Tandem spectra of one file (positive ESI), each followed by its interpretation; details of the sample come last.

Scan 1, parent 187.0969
55.9349 61; 81.0700 44 = C6H9+ loss of C3H6O4; 85.0285 49 = C4H5O2+ loss of C5H10O2; 95.0856 25 = C7H11+ loss of C2H4O4; 99.0805 41 = C6H11O+ loss of C3H4O3; 105.9349 56; 109.0649 40 = C7H9O+ loss of C2H6O3; 114.0552 26; 116.9520 28; 123.0807 65 = C8H11O+ loss of CH2O2 + H2O; 123.9457 31; 125.0964 39 = C8H13O+ loss of CH2O3; 127.0393 29 = C6H7O3+ loss of C3H8O; 127.0758 41 = C7H11O2+ loss of C2H4O2; 128.9511 51; 129.0912 100 = C7H13O2+ loss of C2H2O2; 135.9458 30; 146.0603 45; 151.0757 26 = C9H11O2+ loss of 2 H2O; 155.0342 26; 163.9403 97; 169.0861 26 = C9H13O3+ loss of H2O
Annotation: Likely formula C9H14O4 ([M+H]+, ion C9H15O4+). Observed at 1.4 min.

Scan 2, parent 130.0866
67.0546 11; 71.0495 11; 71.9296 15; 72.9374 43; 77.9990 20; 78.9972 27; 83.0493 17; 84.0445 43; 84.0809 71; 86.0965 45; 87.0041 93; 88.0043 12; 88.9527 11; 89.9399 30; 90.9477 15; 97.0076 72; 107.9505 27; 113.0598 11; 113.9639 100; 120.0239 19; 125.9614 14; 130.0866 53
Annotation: Likely formula C6H11NO2 ([M+H]+, ion C6H12NO2+). Much of the strong signal is not assigned to this ion. Observed at 1.4 min.

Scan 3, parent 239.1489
59.0496 21 = C3H7O+ loss of C7H16O5; 73.0287 21 = C3H5O2+ loss of C7H18O4; 83.0493 9 = C5H7O+ loss of C5H16O5; 89.0598 100 = C4H9O2+ loss of C6H14O4; 95.0492 11 = C6H7O+ loss of C4H16O5; 95.0856 13 = C7H11+ loss of C3H12O6; 97.0650 8 = C6H9O+ loss of C4H14O5; 99.0441 9 = C5H7O2+ loss of C5H16O4; 101.0597 9 = C5H9O2+ loss of C5H14O4; 105.0336 39 = C7H5O+ loss of C3H18O5; 109.0648 8 = C7H9O+ loss of C3H14O5; 111.0806 8 = C7H11O+ loss of C3H12O5; 133.0862 42 = C6H13O3+ loss of C4H10O3; 140.0709 8; 142.9389 9; 142.9483 10; 163.0753 32; 164.0707 10; 170.9142 10; 193.9307 18; 195.1231 15 = C8H19O5+ loss of C2H4O; 222.0761 8
Annotation: Ion formula probably C10H23O6+. Observed at 1.4 min.
Structure candidates for C10H22O6 [M+H]+, most likely first: 0.38 pentaethylene glycol, OCCOCCOCCOCCOCCO | 0.03 1,2,5,6-tetramethoxyhexane-3,4-diol, COCC(OC)C(O)C(O)C(COC)OC | 0.59 something else

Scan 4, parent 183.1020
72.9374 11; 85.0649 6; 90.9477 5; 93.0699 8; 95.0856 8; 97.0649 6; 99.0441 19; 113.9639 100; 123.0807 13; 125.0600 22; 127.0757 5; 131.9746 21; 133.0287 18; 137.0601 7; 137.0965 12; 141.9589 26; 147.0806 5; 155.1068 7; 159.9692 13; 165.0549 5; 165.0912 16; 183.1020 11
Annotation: Likely formula C10H14O3 ([M+H]+, ion C10H15O3+). Much of the strong signal is not assigned to this ion. Observed at 1.5 min.

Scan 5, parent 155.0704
67.0546 36 = C5H7+ loss of C3H4O3; 69.0703 13 = C5H9+ loss of C3H2O3; 71.0494 14 = C4H7O+ loss of C4H4O2; 72.9374 42; 79.0544 16 = C6H7+ loss of C2H4O3; 81.0701 56 = C6H9+ loss of C2H2O3; 83.0492 18 = C5H7O+ loss of C3H4O2; 93.0699 23 = C7H9+ loss of CH2O3; 95.0491 35 = C6H7O+ loss of C2H4O2; 95.0855 29; 97.0649 78 = C6H9O+ loss of C2H2O2; 99.0441 30 = C5H7O2+ loss of C3H4O; 109.0649 40 = C7H9O+ loss of CH2O2; 109.1012 17; 111.0442 49 = C6H7O2+ loss of C2H4O; 111.0805 16 = C7H11O+ loss of CO2; 113.9639 100; 127.0756 14 = C7H11O2+ loss of CO; 131.9745 20; 137.0603 19 = C8H9O2+ loss of H2O; 139.0758 20; 155.0705 23 = C8H11O3+ (precursor)
Annotation: The ion is C8H11O3+. Observed at 1.5 min.

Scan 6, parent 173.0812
67.0546 10 = C5H7+ loss of C3H6O4; 81.0700 47 = C6H9+ loss of C2H4O4; 83.0493 17 = C5H7O+ loss of C3H6O3; 93.0700 14 = C7H9+ loss of CH4O4; 95.0491 11 = C6H7O+ loss of C2H6O3; 95.0855 15 = C7H11+ loss of CH2O4; 97.0649 43 = C6H9O+ loss of C2H4O3; 99.0440 13 = C5H7O2+ loss of C3H6O2; 100.1121 13; 109.0650 76 = C7H9O+ loss of CH2O2 + H2O; 109.1012 12; 111.0442 33 = C6H7O2+ loss of C2H6O2; 111.0806 10 = C7H11O+ loss of CH2O3; 127.0756 51 = C7H11O2+ loss of CH2O2; 137.0601 100 = C8H9O2+ loss of 2 H2O; 139.0757 23; 148.9771 12; 150.0142 14; 155.0704 22 = C8H11O3+ loss of H2O; 155.1068 23; 156.1020 33; 173.0806 11 = C8H13O4+ (precursor)
Annotation: Likely formula C8H12O4 ([M+H]+, ion C8H13O4+). Observed at 1.5 min.

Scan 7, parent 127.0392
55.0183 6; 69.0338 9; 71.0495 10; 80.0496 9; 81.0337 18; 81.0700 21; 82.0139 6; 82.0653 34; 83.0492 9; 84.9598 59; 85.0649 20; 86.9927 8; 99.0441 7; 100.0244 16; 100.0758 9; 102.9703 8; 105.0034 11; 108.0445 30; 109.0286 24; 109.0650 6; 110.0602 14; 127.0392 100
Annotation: Ion formula probably C6H7O3+. This scan alone may not settle the call. Much of the strong signal is not assigned to this ion. Observed at 1.5 min.

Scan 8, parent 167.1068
79.0544 13 = C6H7+ loss of C4H8O2; 81.0701 20 = C6H9+ loss of C4H6O2; 84.9598 100; 85.0649 21 = C5H9O+ loss of C5H6O; 89.0598 11; 93.0699 12 = C7H9+ loss of C3H6O2; 95.0856 14 = C7H11+ loss of C3H4O2; 97.1013 7 = C7H13+ loss of C3H2O2; 102.9704 12; 105.0699 6 = C8H9+ loss of C2H6O2; 107.0856 34 = C8H11+ loss of C2H4O2; 109.0649 44 = C7H9O+ loss of C3H6O; 120.0809 8; 121.1014 24 = C9H13+ loss of CH2O2; 123.0806 19 = C8H11O+ loss of C2H4O; 125.0600 8 = C7H9O2+ loss of C3H6; 125.0964 17 = C8H13O+ loss of C2H2O; 131.0859 14 = C10H11+ loss of 2 H2O; 141.0549 15; 149.0963 15 = C10H13O+ loss of H2O; 151.0970 6; 167.1067 21 = C10H15O2+ (precursor)
Annotation: Likely formula C10H14O2 ([M+H]+, ion C10H15O2+). Observed at 1.5 min.

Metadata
Organism or sample type: Homo sapiens
Mass spectrometer: Q Exactive
Study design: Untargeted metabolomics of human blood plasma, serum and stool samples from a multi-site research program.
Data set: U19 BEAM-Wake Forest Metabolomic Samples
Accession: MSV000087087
